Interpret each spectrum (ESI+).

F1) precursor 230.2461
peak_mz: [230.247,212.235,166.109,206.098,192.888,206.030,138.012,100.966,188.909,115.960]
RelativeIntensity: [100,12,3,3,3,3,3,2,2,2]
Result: Neutral losses: H2O to 212.235. Tentative formulas, best first: C14H32NO+, score 0.08. Observed at 424 s.

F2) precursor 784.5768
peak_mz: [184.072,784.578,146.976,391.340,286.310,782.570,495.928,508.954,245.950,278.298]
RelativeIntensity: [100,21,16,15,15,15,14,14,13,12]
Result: Ion formula probably C42H84NNaO8P+. Another ion of the same compound would help confirm this. Confidence 0.83. Observed at 726 s.
Peak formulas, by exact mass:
- 784.578 precursor
- 286.310 C18H40NO+

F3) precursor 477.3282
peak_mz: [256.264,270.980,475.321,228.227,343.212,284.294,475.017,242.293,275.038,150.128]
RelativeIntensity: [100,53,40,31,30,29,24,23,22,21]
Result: Low-mass fragments fit 150.128 C10H16N+. Observed at 832 s.

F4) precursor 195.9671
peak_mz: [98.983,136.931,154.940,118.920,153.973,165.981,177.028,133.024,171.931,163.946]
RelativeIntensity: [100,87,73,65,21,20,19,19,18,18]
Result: Reads as inorganic or metal-containing ion. A better scan would help confirm this. Confidence 0.71. Observed at 17 s.

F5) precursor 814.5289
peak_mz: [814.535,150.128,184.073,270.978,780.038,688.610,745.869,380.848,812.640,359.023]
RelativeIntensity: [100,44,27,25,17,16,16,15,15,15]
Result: Low-mass fragments fit 150.128 C10H16N+. Observed at 846 s.

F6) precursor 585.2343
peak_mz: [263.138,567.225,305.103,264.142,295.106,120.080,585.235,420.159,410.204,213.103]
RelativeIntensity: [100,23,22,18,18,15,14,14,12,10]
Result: Neutral losses: H2O to 567.225. Tentative formulas, best first: C30H34N4NaO7+, score 0.10; C32H33N4O7+, score 0.09. Observed at 317 s.

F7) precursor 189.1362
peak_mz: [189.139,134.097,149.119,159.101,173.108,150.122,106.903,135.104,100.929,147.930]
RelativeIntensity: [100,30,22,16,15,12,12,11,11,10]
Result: Neutral losses: 3 H2O to 135.104. Observed at 745 s.

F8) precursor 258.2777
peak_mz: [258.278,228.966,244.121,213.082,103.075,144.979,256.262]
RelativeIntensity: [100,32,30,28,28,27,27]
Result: Ion formula probably C16H36NO+. A better scan would help confirm this. Observed at 747 s.

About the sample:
Species: Actinomyces bovis
Mass spectrometer: maXis
This injection: material: biofilm extract
Study: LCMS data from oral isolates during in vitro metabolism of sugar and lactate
